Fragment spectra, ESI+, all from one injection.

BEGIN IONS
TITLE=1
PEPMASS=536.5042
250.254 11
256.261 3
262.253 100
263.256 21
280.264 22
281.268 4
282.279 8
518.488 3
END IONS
Tentatively the lipid Cer 34:2;O2 (C34H65NO3, [M+H]+). Estimated probability 0.54. Elutes at 11.0 min.
Peak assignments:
250.254 C17H32N+
262.253 C18H32N+
280.264 C18H34NO+
282.279 C18H36NO+

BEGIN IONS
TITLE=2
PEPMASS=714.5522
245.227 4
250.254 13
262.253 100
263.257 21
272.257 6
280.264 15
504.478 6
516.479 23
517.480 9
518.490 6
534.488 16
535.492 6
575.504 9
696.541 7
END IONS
Tentatively the lipid HexCer 34:2;O3 (C40H75NO9, [M+H]+). Estimated probability 0.53. Elutes at 10.0 min.
Peak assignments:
250.254 C17H32N+
262.253 C18H32N+
280.264 C18H34NO+
504.478 C33H62NO2+
516.479 C34H62NO2+
534.488 C34H64NO3+
575.504 C37H67O4+
696.541 C40H74NO8+ (loss of H2O)

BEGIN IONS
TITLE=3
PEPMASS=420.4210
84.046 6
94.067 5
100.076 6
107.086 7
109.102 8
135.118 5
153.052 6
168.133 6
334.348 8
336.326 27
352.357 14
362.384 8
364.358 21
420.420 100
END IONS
Losses from the precursor: C4H8 to 364.358. Ranked ion formulas (unconfirmed): C28H54NO+ (score 0.78, explains 65%). Top candidate: [M+H]+ of C28H53NO. Assuming C28H54NO+: main product ions: 364.358 C24H46NO+, 352.357 C23H46NO+, 336.326 C22H42NO+, 334.348 C23H44N+, 135.118 C10H15+, 109.102 C8H13+, 107.086 C8H11+, 100.076 C5H10NO+. Elutes at 10.7 min.

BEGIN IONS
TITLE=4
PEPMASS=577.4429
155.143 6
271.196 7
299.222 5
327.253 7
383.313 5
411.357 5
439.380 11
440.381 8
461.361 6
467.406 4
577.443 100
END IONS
Best ion formula, uncertain: C33H62NaO6+. Elutes at 11.8 min.
Peak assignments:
155.143 C10H19O+
299.222 C17H31O4+
383.313 C21H44NaO4+
439.380 C27H51O4+
461.361 C27H50NaO4+
467.406 C27H56NaO4+
577.443 C33H62NaO6+ (precursor)

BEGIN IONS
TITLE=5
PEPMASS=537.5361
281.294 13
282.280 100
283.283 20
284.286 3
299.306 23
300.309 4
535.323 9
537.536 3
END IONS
Tentatively N-[2-(hexadecanoylamino)ethyl]hexadecanamide, CCCCCCCCCCCCCCCC(=O)NCCNC(=O)CCCCCCCCCCCCCCC or a related isomer (C34H68N2O2, [M+H]+). Likely class: Fatty Acyls. Estimated probability 0.68. Elutes at 12.0 min.
Chance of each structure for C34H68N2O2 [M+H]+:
0.68 N-[2-(hexadecanoylamino)ethyl]hexadecanamide, CCCCCCCCCCCCCCCC(=O)NCCNC(=O)CCCCCCCCCCCCCCC
0.32 something else
Peak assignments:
282.280 C18H36NO+
299.306 C18H39N2O+
537.536 C34H69N2O2+ (precursor)

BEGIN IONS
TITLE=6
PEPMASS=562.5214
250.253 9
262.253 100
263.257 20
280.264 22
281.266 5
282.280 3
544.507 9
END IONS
Probably Cer 36:3;O2, C36H67NO3, as [M+H]+. Estimated probability 0.77. Elutes at 11.0 min.
Peak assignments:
250.253 C17H32N+
262.253 C18H32N+
280.264 C18H34NO+

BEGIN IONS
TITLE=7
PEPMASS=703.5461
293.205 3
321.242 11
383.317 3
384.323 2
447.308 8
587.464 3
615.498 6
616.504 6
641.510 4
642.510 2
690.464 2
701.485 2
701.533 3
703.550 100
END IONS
Ranked ion formulas (unconfirmed): C38H75N2O9+ (score 0.12, explains 79%). Elutes at 12.2 min.

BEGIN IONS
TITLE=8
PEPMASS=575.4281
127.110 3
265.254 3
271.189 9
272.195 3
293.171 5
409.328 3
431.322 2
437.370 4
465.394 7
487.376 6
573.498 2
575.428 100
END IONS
Best ion formula, uncertain: C33H60NaO6+. Elutes at 11.3 min.
Peak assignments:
265.254 C18H33O+
271.189 C13H28NaO4+
409.328 C23H46NaO4+
487.376 C29H52NaO4+ (loss of C4H8O2)
575.428 C33H60NaO6+ (precursor)

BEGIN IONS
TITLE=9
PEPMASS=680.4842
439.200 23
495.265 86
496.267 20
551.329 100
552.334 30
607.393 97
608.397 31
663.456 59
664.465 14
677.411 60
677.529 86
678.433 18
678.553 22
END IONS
Tentatively Tris(2,4-di-tert-butylphenyl)phosphate, CC(C)(C)c1ccc(OP(=O)(Oc2ccc(C(C)(C)C)cc2C(C)(C)C)Oc2ccc(C(C)(C)C)cc2C(C)(C)C)c(C(C)(C)C)c1 (C42H63O4P, [M+NH4]+). Estimated probability 0.66. Elutes at 11.9 min.
Chance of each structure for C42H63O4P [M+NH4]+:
0.66 Tris(2,4-di-tert-butylphenyl)phosphate, CC(C)(C)c1ccc(OP(=O)(Oc2ccc(C(C)(C)C)cc2C(C)(C)C)Oc2ccc(C(C)(C)C)cc2C(C)(C)C)c(C(C)(C)C)c1
0.10 tris(3,5-ditert-butylphenyl) phosphate, CC(C)(C)c1cc(OP(=O)(Oc2cc(C(C)(C)C)cc(C(C)(C)C)c2)Oc2cc(C(C)(C)C)cc(C(C)(C)C)c2)cc(C(C)(C)C)c1
0.24 something else
Peak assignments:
495.265 C30H40O4P+
551.329 C34H48O4P+
607.393 C38H56O4P+ (loss of C4H11N)
663.456 C42H64O4P+ (loss of NH3)
664.465 C42H65O4P+•

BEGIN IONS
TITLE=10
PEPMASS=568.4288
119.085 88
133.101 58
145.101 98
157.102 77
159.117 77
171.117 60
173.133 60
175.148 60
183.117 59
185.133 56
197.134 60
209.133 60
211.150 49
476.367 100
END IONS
Small ions: 173.133 C13H17+, 171.117 C13H15+, 159.117 C12H15+, 157.102 C12H13+, 145.101 C11H13+, 133.101 C10H13+, 119.085 C9H11+. Ranked ion formulas (unconfirmed): C36H59NO2P+ (score 0.11, explains 96%). Elutes at 9.7 min.

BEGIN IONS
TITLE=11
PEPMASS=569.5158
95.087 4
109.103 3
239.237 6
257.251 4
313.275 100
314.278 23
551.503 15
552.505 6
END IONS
Ranked ion formulas (unconfirmed): C35H69O5+ (score 0.94, explains 47%). Top candidate: [M+H]+ of C35H68O5. Assuming C35H69O5+: main product ions: 551.503 C35H67O4+, 313.275 C19H37O3+, 239.237 C16H31O+. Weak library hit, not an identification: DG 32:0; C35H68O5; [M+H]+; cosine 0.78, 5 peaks. Elutes at 11.0 min.

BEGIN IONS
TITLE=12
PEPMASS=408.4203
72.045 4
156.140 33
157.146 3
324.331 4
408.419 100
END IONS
The ion is C27H54NO+. This scan alone may not settle the call. Elutes at 11.0 min.

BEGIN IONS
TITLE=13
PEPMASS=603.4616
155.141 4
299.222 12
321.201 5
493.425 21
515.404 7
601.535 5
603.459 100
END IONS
Best ion formula, uncertain: C35H64NaO6+. Elutes at 11.9 min.

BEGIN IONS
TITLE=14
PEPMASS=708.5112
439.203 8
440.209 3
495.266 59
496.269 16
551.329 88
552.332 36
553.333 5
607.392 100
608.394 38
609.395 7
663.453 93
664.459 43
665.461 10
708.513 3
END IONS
Losses from the precursor: C2H7N to 663.453. Ranked ion formulas (unconfirmed): C46H66N3O3+ (score 0.09, explains 70%). Elutes at 11.8 min.

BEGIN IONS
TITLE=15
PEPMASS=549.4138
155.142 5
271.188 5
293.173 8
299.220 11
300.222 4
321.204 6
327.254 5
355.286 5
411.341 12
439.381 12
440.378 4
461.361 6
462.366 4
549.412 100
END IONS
Best ion formula, uncertain: C31H58NaO6+. Elutes at 11.3 min.
Peak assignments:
271.188 C13H28NaO4+
293.173 C15H26NaO4+
299.220 C15H32NaO4+
321.204 C17H30NaO4+
327.254 C19H35O4+
355.286 C21H39O4+
439.381 C27H51O4+
549.412 C31H58NaO6+ (precursor)

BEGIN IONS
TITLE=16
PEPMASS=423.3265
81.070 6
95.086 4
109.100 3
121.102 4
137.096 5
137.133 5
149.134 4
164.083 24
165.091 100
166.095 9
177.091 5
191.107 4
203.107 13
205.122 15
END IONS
Best ion formula, uncertain: C29H43O2+. Likely class: Prenol lipids. Estimated probability 0.69. Elutes at 10.1 min.
Chance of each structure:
0.07 Vatiquinone, CC(C)=CCCC(C)=CCCC(C)=CCCC(C)(O)CCC1=C(C)C(=O)C(C)=C(C)C1=O as [M+H-H2O]+
0.06 CC(C=CC1C(C)CCCC1(C)C)=CC=CC1(C)CCc2c(C)c(O)c(C)c(C)c2O1 as [M+H]+
0.04 CC(C)=CCCC(C)=CCCC(C)=CC=CC1(C)CCc2c(C)c(O)c(C)c(C)c2O1 as [M+H]+ (in silico)
0.83 something else
Peak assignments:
81.070 C6H9+
137.096 C9H13O+
137.133 C10H17+
164.083 C10H12O2+•
165.091 C10H13O2+
177.091 C11H13O2+
203.107 C13H15O2+
205.122 C13H17O2+

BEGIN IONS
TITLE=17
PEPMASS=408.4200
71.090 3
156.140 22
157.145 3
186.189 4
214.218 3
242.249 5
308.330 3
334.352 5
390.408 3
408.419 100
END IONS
Likely formula C27H53NO ([M+H]+, ion C27H54NO+). This scan alone may not settle the call. Estimated probability 0.73. Elutes at 11.1 min.
Peak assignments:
156.140 C9H18NO+
242.249 C15H32NO+
408.419 C27H54NO+ (precursor)

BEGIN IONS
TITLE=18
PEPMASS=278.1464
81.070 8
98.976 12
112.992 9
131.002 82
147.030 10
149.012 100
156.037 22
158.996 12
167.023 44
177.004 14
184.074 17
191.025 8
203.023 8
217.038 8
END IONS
Small ions: 81.070 C6H9+. Elutes at 7.2 min.

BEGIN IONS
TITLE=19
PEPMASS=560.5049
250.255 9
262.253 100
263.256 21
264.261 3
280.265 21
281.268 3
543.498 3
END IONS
Tentatively the lipid Cer 36:4;O2 (C36H65NO3, [M+H]+). Estimated probability 0.51. Elutes at 10.6 min.
Peak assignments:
250.255 C17H32N+
262.253 C18H32N+
280.265 C18H34NO+

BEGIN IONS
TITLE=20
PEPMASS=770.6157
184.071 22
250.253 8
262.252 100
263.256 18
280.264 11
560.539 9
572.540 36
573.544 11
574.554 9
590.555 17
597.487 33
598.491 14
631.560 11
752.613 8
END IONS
Likely formula C44H83NO9 ([M+H]+, ion C44H84NO9+). Estimated probability 0.98. Elutes at 11.1 min.
Peak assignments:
250.253 C17H32N+
262.252 C18H32N+
280.264 C18H34NO+
560.539 C37H70NO2+
572.540 C38H70NO2+
574.554 C38H72NO2+
590.555 C38H72NO3+

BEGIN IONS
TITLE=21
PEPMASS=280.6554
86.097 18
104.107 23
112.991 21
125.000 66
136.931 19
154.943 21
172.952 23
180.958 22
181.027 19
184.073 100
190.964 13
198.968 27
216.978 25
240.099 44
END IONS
Reads as inorganic or metal-containing ion. This scan alone may not settle the call. Estimated probability 0.78. Elutes at 7.1 min.

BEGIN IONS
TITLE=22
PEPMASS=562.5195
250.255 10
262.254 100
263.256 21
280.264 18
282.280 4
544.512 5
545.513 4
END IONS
Probably Cer 36:3;O2, C36H67NO3, as [M+H]+. Estimated probability 0.78. Elutes at 11.1 min.
Peak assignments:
250.255 C17H32N+
262.254 C18H32N+
280.264 C18H34NO+
544.512 C36H66NO2+ (loss of H2O)

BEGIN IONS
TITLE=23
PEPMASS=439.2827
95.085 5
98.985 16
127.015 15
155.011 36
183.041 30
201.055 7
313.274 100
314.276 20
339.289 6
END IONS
Tentatively CCCCCCCCCCCCCCCC(=O)OCC(O)COP(=O)(O)OCC or a related isomer (C21H43O7P, [M+H]+). Likely class: Glycerophospholipids. Estimated probability 0.69. Elutes at 7.9 min.
Chance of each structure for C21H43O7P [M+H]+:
0.69 CCCCCCCCCCCCCCCC(=O)OCC(O)COP(=O)(O)OCC
0.07 CCCCCCCCCCCCCCCC(=O)OCC(O)COP(=O)(OC)OC
0.24 something else
Peak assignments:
95.085 C7H11+
98.985 H4O4P+
127.015 C2H8O4P+
155.011 C3H8O5P+
183.041 C5H12O5P+
313.274 C19H37O3+
339.289 C21H39O3+ (loss of H5O4P)

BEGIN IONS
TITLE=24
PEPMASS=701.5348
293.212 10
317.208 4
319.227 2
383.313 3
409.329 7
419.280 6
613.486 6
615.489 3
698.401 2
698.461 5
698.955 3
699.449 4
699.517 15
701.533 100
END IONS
Best ion formula, uncertain: C41H74NaO7+. Elutes at 11.7 min.

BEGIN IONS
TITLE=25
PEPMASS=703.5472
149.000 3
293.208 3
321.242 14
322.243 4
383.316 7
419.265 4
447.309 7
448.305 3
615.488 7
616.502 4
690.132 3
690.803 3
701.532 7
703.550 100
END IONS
Best ion formula, uncertain: C41H76NaO7+. Elutes at 12.2 min.
Peak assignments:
293.208 C16H30NaO3+
447.309 C25H44NaO5+
703.550 C41H76NaO7+ (precursor)

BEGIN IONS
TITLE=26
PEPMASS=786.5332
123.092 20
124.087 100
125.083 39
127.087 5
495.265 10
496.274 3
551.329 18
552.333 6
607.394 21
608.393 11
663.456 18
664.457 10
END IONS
Small ions: 124.087 C6H10N3+, 123.092 C7H11N2+. Elutes at 11.9 min.

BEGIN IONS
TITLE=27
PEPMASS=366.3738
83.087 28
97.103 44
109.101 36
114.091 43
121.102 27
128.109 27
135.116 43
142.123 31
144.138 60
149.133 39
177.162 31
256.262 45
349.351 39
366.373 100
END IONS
The ion is C24H48NO+. This scan alone may not settle the call. Elutes at 10.3 min.

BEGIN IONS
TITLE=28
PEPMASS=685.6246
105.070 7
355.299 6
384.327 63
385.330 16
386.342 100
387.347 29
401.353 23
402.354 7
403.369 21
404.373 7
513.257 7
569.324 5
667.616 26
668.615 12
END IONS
Best ion formula, uncertain: C44H81N2O3+. Estimated probability 0.59. Elutes at 11.1 min.
Chance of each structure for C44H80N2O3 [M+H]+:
0.26 CCCCCCCCCCCCCCCCCC(=O)NCc1cccc(CNC(=O)CCCCCCCCCCC(O)CCCCCC)c1
0.74 something else
Peak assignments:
105.070 C8H9+
355.299 C25H39O+
384.327 C26H42NO+
386.342 C26H44NO+
401.353 C26H45N2O+
403.369 C26H47N2O+
667.616 C44H79N2O2+ (loss of H2O)

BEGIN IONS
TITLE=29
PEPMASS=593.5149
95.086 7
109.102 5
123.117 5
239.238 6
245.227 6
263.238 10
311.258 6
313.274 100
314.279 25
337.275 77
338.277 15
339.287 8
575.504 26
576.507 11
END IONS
Best ion formula, uncertain: C37H69O5+. Elutes at 10.6 min.
Peak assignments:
95.086 C7H11+
109.102 C8H13+
123.117 C9H15+
239.238 C16H31O+
245.227 C18H29+
263.238 C18H31O+
311.258 C19H35O3+
313.274 C19H37O3+
337.275 C21H37O3+
575.504 C37H67O4+ (loss of H2O)

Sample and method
Source given for the study: food metagenome
Mass spectrometer: maXis
Sample metadata: extract: ethanol-water (19:1); material: Corn_raw; food category: food_source_plant; setting: solid material, frozen; method: C18 reverse phase UHPLC, ESI positive, Bruker maXis impact HD
Title: GFOP - Food - Beverage - Data set 1
